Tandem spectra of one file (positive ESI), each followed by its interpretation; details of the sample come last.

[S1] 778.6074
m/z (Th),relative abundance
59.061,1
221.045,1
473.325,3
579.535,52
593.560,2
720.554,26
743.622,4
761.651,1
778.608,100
Ion formula probably C44H86NNaO6P+. Another ion of the same compound would help confirm this. Observed at 435 s.

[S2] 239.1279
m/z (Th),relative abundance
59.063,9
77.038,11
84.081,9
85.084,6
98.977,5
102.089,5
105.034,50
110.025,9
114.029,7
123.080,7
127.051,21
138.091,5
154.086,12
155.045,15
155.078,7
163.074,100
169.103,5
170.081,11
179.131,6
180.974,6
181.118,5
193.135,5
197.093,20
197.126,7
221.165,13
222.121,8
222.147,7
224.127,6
Ion C13H19O4+, likely [M+H]+ of C13H18O4; structure open. Observed at 442 s.

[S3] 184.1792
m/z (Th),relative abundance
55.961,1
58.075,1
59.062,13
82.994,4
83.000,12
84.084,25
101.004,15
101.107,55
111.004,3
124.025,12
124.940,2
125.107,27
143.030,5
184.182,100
Ion formula probably C10H22N3+. Estimated probability 0.84. Observed at 454 s.
Peak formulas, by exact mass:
  101.107 C5H13N2+ (C5H9N lost)
  125.107 C7H13N2+ (C3H9N lost)
  184.182 C10H22N3+ precursor

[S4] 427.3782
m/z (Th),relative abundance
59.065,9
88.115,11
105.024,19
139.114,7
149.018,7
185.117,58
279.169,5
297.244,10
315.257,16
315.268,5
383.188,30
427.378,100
Ion formula probably C26H51O4+. The call may need more than this one scan. Observed at 455 s.

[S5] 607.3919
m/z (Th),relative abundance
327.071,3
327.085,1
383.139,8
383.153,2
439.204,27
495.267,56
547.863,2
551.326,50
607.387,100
Ion C38H56O4P+, likely [M+H]+ of C38H55O4P; structure open. Likely class: Organic phosphoric acids and derivatives. Estimated probability 0.87. Observed at 457 s.
Candidates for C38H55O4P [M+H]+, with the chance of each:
  CC(C)(C)c1ccc(OP(=O)(Oc2ccc(C(C)(C)C)cc2C(C)(C)C)Oc2ccc(C(C)(C)C)cc2C(C)(C)C)cc1 (in silico), p=16%
  (2-tert-butylphenyl) bis(2,4-ditert-butylphenyl) phosphate, CC(C)(C)c1ccc(OP(=O)(Oc2ccccc2C(C)(C)C)Oc2ccc(C(C)(C)C)cc2C(C)(C)C)c(C(C)(C)C)c1, p=4%
  other, p=80%
Peak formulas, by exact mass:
  383.139 C22H24O4P+
  439.204 C26H32O4P+
  495.267 C30H40O4P+
  551.326 C34H48O4P+ (C4H8 lost)
  607.387 C38H56O4P+ precursor

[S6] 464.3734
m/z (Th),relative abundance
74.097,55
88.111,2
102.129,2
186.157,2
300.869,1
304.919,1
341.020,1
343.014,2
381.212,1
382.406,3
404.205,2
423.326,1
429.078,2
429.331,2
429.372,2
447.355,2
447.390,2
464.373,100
Ion formula probably C28H50NO4+. A better scan would help confirm this. Estimated probability 0.76. Observed at 464 s.
Peak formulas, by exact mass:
  74.097 C4H12N+
  464.373 C28H50NO4+ precursor

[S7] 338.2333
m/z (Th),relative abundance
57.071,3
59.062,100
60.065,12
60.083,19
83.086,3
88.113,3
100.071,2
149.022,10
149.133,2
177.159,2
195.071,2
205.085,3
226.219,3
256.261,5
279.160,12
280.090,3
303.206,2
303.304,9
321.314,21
Ion formula probably C19H32NO4+. The call may need more than this one scan. Observed at 540 s.

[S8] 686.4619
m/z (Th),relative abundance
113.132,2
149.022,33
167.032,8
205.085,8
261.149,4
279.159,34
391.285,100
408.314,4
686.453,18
Ion formula probably C40H64NO8+. Another ion of the same compound would help confirm this. Estimated probability 0.51. Observed at 554 s.
Peak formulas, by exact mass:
  205.085 C12H13O3+
  279.159 C16H23O4+
  391.285 C24H39O4+

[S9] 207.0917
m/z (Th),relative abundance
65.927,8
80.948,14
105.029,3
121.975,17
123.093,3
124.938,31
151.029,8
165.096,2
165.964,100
Likely calcium adduct ion: CaC8H18NONa+. Estimated probability 0.67. Observed at 585 s.

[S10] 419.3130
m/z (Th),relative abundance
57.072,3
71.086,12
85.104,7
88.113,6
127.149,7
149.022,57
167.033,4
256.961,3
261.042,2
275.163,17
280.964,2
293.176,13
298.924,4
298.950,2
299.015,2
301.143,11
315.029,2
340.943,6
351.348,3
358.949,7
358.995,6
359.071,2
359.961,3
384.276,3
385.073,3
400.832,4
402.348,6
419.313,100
By mass alone: 127.149 C9H19+, 88.113 C5H14N+, 71.086 C5H11+. Observed at 605 s.

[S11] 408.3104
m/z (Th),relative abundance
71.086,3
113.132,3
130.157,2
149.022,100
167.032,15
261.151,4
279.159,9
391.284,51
Ion C24H42NO4+, likely [M+NH4]+ of C24H38O4; structure open. Likely class: Benzene and substituted derivatives. Estimated probability 0.87. Observed at 628 s.
Candidates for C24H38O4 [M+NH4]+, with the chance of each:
  Bis(2-ethylhexyl) terephthalate, CCCCC(CC)COC(=O)c1ccc(C(=O)OCC(CC)CCCC)cc1, p=30%
  bis(2-ethylhexyl) benzene-1,3-dicarboxylate, CCCCC(CC)COC(=O)c1cccc(C(=O)OCC(CC)CCCC)c1, p=9%
  dioctyl benzene-1,4-dicarboxylate, CCCCCCCCOC(=O)c1ccc(C(=O)OCCCCCCCC)cc1, p=6%
  bis(6-methylheptyl) benzene-1,3-dicarboxylate, CC(C)CCCCCOC(=O)c1cccc(C(=O)OCCCCCC(C)C)c1, p=4%
  dioctyl benzene-1,3-dicarboxylate, CCCCCCCCOC(=O)c1cccc(C(=O)OCCCCCCCC)c1, p=4%
  other, p=47%
Peak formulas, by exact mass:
  149.022 C8H5O3+
  279.159 C16H23O4+
  391.284 C24H39O4+ (NH3 lost)

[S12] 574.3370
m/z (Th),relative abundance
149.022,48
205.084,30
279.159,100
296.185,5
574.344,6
Formula candidates: C32H48NO8+ (score 0.31, explains 96%). Observed at 628 s.

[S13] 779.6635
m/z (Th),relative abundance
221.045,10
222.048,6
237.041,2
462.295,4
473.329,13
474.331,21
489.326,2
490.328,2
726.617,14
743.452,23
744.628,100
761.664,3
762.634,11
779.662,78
Losses from the precursor: NH3 to 762.634, H2O + NH3 to 744.628. Observed at 641 s.

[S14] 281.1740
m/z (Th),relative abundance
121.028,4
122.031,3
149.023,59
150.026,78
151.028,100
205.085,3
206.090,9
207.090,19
Ion formula probably C16H25O4+. The call may need more than this one scan. Some main peaks are unassigned, so the spectrum may be mixed. Observed at 648 s.

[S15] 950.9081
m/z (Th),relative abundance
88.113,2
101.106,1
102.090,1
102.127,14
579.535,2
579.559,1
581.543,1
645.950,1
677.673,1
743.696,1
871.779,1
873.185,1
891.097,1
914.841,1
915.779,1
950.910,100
Ion formula probably C60H120NO6+. A better scan would help confirm this. Estimated probability 0.77. Observed at 657 s.
Peak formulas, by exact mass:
  579.535 C37H71O4+
  950.910 C60H120NO6+ precursor

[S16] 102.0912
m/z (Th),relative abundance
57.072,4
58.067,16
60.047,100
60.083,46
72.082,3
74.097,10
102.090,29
Ion formula probably C5H12NO+. Observed at 674 s.

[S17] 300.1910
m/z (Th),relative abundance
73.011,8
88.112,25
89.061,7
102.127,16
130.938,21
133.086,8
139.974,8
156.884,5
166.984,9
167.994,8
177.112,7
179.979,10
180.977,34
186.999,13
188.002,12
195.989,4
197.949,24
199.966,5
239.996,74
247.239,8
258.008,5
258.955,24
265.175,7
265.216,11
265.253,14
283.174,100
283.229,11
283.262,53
By mass alone: 102.127 C6H16N+, 88.112 C5H14N+. Observed at 717 s.

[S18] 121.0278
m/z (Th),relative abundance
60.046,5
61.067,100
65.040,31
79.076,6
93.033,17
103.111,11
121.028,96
The ion is C7H5O2+. Observed at 742 s.

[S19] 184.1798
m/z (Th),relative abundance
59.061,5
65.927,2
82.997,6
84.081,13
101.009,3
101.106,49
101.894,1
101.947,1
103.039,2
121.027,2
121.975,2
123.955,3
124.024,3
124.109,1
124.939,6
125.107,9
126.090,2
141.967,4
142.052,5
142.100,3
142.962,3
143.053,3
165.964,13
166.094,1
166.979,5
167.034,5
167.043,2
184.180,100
Ion formula probably C10H22N3+. Estimated probability 0.84. Observed at 743 s.
Peak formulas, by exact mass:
  59.061 C2H7N2+
  84.081 C5H10N+
  101.106 C5H13N2+ (C5H9N lost)
  125.107 C7H13N2+ (C3H9N lost)
  184.180 C10H22N3+ precursor

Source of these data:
Method: QTOF positive mode
Run type: standard
Material: lipid standards
Dataset: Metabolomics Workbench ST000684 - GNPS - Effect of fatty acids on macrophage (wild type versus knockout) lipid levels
Tags: Metabolomics Workbench, ST000684, MS analysis
Accession: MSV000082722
